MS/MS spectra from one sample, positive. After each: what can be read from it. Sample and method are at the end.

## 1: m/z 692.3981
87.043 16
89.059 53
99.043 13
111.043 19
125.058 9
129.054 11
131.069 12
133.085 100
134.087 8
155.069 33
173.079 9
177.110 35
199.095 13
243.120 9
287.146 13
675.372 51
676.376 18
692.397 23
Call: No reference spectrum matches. Candidate ion formulas, none certain: C32H58N3O13+ (score 0.14, explains 97%). Precursor loses NH3 to 675.372. Fragments with one fitting formula: 89.059 C4H9O2+, 87.043 C4H7O2+. Often a marker: 89.059 (polyethylene glycol unit); isomers are possible. Elutes at 238 s.

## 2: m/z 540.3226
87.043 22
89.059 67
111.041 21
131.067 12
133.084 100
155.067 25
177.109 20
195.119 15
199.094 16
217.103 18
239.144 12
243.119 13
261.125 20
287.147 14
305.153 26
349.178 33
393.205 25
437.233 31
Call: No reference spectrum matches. Formula: undetermined. Fragments with one fitting formula: 89.059 C4H9O2+, 87.043 C4H7O2+. Often a marker: 89.059 (polyethylene glycol unit); isomers are possible. Elutes at 252 s.

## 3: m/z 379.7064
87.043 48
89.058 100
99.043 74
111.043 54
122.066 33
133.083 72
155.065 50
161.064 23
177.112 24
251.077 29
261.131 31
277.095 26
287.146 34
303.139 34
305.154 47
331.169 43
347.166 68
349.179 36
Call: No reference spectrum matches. Formula: undetermined. Fragments with one fitting formula: 89.058 C4H9O2+, 87.043 C4H7O2+. Often a marker: 89.058 (polyethylene glycol unit); isomers are possible. Elutes at 242 s.

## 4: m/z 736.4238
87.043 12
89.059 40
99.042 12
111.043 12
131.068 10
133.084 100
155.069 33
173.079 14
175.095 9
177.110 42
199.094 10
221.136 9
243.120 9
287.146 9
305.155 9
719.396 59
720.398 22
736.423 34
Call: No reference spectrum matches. Candidate ion formulas, none certain: C34H62N3O14+ (score 0.17, explains 100%). Precursor loses NH3 to 719.396. Fragments with one fitting formula: 89.059 C4H9O2+, 87.043 C4H7O2+. Often a marker: 89.059 (polyethylene glycol unit); isomers are possible. Elutes at 242 s.

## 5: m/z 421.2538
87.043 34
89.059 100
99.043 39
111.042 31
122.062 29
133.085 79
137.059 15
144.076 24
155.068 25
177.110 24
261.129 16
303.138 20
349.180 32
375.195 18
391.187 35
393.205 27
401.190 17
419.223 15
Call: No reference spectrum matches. Formula: undetermined. Fragments with one fitting formula: 144.076 C5H10N3O2+, 89.059 C4H9O2+, 87.043 C4H7O2+. Often a marker: 89.059 (polyethylene glycol unit); isomers are possible. Elutes at 249 s.

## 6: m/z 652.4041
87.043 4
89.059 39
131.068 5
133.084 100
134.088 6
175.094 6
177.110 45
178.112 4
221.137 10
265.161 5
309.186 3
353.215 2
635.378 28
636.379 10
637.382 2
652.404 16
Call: Ion formula probably C35H58NO10+. The call may need more than this one scan. Elutes at 239 s.

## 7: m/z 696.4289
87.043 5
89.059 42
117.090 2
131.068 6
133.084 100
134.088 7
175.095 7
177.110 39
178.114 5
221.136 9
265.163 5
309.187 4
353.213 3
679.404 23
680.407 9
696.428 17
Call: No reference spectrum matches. Formula: undetermined. Precursor loses NH3 to 679.404. Fragments with one fitting formula: 89.059 C4H9O2+. Often a marker: 89.059 (polyethylene glycol unit); isomers are possible. Elutes at 243 s.

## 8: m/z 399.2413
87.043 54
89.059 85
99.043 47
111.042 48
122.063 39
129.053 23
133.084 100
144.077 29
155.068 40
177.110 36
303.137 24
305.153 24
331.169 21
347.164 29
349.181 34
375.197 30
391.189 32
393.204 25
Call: Ion formula probably C18H39O7S+. The call may need more than this one scan. Much of the strong signal is not assigned to this ion. Elutes at 245 s.

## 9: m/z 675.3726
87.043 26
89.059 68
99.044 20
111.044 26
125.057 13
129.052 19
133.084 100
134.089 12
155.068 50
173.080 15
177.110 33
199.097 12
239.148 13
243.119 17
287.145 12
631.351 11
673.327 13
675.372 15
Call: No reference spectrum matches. Formula: undetermined. Fragments with one fitting formula: 89.059 C4H9O2+, 87.043 C4H7O2+. Often a marker: 89.059 (polyethylene glycol unit); isomers are possible. Elutes at 237 s.

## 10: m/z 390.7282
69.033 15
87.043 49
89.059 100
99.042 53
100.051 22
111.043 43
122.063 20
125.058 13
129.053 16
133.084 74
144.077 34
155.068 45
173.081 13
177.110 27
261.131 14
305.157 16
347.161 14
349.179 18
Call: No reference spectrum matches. Formula: undetermined. Fragments with one fitting formula: 89.059 C4H9O2+, 87.043 C4H7O2+. Often a marker: 89.059 (polyethylene glycol unit); isomers are possible. Elutes at 245 s.

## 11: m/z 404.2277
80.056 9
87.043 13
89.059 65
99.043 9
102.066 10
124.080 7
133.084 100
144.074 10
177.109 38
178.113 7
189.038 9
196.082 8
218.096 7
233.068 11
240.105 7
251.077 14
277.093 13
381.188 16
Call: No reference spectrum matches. Formula: undetermined. Fragments with one fitting formula: 89.059 C4H9O2+, 87.043 C4H7O2+. Often a marker: 89.059 (polyethylene glycol unit); isomers are possible. Elutes at 250 s.

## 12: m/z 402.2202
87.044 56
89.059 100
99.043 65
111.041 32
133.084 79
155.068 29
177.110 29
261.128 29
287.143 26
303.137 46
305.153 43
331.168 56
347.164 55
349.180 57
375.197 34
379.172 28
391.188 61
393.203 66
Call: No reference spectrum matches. Formula: undetermined. Fragments with one fitting formula: 89.059 C4H9O2+, 87.044 C4H7O2+. Often a marker: 89.059 (polyethylene glycol unit); isomers are possible. Elutes at 246 s.

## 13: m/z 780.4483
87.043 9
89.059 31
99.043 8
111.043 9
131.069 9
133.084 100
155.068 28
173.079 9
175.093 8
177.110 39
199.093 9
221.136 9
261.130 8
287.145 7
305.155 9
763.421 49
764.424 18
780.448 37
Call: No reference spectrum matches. Formula: undetermined. Precursor loses NH3 to 763.421. Fragments with one fitting formula: 89.059 C4H9O2+, 87.043 C4H7O2+. Often a marker: 89.059 (polyethylene glycol unit); isomers are possible. Elutes at 245 s.

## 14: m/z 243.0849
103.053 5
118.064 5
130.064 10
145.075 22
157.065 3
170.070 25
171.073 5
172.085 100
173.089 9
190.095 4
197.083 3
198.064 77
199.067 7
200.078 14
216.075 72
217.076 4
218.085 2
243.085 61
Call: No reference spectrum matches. Formula: undetermined. Precursor loses HCN to 216.075, HNCO to 200.078, CH3NO to 198.064. Elutes at 240 s.

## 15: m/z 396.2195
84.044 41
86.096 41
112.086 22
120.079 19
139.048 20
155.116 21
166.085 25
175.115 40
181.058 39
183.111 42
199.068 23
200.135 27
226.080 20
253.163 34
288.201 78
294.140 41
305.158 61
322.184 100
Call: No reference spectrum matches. Formula: undetermined. Precursor loses C3H9NO2 to 305.158. Fragments with one fitting formula: 86.096 C5H12N+. Often a marker: 86.096 (leucine or isoleucine immonium); isomers are possible. Elutes at 243 s.

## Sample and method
Source given for the study: food fermentation metagenome
Instrument: maXis
Preparation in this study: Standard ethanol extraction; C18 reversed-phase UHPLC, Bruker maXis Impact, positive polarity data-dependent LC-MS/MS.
Sample metadata: dose: 14 uL injection; material: Yogurt_plain_NS_as_to_type_of_milk; method: maXis Impact, C18 RP-UHPLC, positive mode LC-MS/MS; extract: ethanol; food description: yogurt sample; oikos; Costco
Project: GFOP - Food - Plate4 fermented
